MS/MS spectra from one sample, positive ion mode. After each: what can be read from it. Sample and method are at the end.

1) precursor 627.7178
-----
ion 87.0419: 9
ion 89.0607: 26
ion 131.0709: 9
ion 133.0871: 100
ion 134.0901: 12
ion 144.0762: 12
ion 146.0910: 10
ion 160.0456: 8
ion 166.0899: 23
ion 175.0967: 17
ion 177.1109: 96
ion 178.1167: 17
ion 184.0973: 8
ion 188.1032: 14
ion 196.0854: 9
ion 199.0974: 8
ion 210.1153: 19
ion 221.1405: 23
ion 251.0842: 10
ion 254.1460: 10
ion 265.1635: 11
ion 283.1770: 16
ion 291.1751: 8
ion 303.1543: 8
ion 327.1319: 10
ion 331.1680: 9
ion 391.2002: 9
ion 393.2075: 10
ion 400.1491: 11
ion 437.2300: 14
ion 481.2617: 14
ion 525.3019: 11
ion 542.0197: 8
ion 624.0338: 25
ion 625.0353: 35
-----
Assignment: Fragments with one fitting formula: 144.0762 C5H10N3O2+, 131.0709 C6H11O3+. RT 207 s.

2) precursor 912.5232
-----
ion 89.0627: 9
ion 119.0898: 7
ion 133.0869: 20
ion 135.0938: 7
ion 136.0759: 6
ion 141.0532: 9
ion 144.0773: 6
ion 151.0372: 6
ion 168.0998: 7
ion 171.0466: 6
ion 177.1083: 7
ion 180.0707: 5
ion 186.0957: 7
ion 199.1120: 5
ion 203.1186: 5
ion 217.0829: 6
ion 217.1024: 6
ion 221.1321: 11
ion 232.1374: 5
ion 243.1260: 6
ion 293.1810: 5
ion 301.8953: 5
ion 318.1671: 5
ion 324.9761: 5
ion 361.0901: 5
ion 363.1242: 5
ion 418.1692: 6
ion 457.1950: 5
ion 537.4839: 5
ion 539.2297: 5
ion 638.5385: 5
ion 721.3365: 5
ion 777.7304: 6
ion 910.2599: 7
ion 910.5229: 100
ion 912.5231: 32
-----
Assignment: Fragments with one fitting formula: 136.0759 C8H10NO+, 133.0869 C6H13O3+. Often a marker: 133.0869 (polyethylene glycol unit); isomers are possible. RT 205 s.

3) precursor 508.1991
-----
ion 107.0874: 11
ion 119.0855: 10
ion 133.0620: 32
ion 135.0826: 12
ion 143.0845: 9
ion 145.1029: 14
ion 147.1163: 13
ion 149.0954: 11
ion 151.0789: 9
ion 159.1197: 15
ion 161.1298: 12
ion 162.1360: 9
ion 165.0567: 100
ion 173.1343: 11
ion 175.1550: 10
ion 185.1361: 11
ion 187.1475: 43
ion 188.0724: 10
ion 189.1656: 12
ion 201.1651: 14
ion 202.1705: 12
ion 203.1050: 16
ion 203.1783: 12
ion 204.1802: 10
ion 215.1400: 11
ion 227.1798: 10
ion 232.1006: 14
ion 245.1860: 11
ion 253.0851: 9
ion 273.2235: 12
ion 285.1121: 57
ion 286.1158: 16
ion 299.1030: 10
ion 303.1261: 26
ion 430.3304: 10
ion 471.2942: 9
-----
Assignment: Fragments with one fitting formula: 147.1163 C11H15+, 119.0855 C9H11+. RT 230 s.

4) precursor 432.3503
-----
ion 112.0765: 13 <C6H10NO+>
ion 161.1329: 7 <C12H17+>
ion 255.2108: 6 <C19H27+>
ion 273.2232: 9
ion 414.3369: 100 <C27H44NO2+>
ion 415.3425: 27
ion 416.3502: 10
-----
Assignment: Tentatively CC1CNC2C(C)C3C(CC4C5CCC6CC(O)CCC6(C)C5CCC43C)OC2(O)C1 or a related isomer (C27H45NO3, [M+H]+). Likely class: Steroids and steroid derivatives. RT 214 s.
Possible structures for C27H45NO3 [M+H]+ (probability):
  CC1CNC2C(C)C3C(CC4C5CCC6CC(O)CCC6(C)C5CCC43C)OC2(O)C1: 24%
  CC1CNC2(CC1O)OC1CC3C4CCC5CC(O)CCC5(C)C4CCC3(C)C1C2C: 6%
  Peimine, CC1CCC2N(C1)CC1C3CC4C(CC(O)C5CC(O)CCC54C)C3CCC1C2(C)O: 3%
  other: 67%

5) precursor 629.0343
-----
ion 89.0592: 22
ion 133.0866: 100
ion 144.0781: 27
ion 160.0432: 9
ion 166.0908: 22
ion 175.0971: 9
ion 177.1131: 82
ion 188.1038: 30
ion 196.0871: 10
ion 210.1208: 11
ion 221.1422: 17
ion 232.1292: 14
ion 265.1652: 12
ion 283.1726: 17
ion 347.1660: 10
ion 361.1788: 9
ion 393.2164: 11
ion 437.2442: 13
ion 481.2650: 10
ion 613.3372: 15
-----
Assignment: Fragments with one fitting formula: 133.0866 C6H13O3+, 89.0592 C4H9O2+. Often a marker: 133.0866 (polyethylene glycol unit), 89.0592 (polyethylene glycol unit); isomers are possible. RT 206 s.

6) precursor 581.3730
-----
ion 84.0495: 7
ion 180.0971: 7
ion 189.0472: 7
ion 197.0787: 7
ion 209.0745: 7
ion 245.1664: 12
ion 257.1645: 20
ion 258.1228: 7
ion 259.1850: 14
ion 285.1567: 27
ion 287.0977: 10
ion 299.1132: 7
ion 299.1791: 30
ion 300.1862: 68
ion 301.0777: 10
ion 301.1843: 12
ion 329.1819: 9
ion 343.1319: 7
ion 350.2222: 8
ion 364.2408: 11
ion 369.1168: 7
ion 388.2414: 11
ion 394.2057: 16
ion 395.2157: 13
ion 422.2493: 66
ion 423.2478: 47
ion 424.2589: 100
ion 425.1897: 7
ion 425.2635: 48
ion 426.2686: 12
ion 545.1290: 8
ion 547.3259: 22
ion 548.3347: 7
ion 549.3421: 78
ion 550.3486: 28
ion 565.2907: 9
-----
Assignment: Precursor loses CH4O to 549.3421. RT 228 s.

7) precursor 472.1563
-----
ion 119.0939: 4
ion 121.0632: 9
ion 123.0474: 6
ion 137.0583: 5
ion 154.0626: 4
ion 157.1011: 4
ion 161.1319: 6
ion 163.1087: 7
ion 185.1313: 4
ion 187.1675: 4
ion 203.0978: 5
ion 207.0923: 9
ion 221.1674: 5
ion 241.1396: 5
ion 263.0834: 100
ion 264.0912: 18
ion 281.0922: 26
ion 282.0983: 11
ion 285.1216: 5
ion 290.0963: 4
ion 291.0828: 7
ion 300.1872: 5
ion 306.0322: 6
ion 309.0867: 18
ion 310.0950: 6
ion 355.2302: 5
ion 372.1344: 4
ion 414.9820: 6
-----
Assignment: Formula candidates: C23H26N3O6S+, score 0.15. Fragments with one fitting formula: 161.1319 C12H17+. RT 237 s.

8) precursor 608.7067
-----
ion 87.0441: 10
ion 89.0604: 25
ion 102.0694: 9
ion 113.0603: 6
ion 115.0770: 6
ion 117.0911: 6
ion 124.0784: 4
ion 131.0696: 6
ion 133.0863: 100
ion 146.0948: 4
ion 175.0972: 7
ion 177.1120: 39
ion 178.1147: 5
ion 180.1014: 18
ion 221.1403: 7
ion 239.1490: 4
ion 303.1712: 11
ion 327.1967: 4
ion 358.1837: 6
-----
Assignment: Fragments with one fitting formula: 133.0863 C6H13O3+, 117.0911 C6H13O2+, 113.0603 C6H9O2+, 89.0604 C4H9O2+, 87.0441 C4H7O2+. Often a marker: 133.0863 (polyethylene glycol unit), 89.0604 (polyethylene glycol unit); isomers are possible. RT 206 s.

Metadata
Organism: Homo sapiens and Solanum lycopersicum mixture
Mass spectrometer: maXis
Run details: extract: 70/30 methanol/water, SPE Oasis HLB; material: mixture of human serum (NIST SRM 1950), human fecal extracts and tomato seedling extract; serum percent: 0
Project: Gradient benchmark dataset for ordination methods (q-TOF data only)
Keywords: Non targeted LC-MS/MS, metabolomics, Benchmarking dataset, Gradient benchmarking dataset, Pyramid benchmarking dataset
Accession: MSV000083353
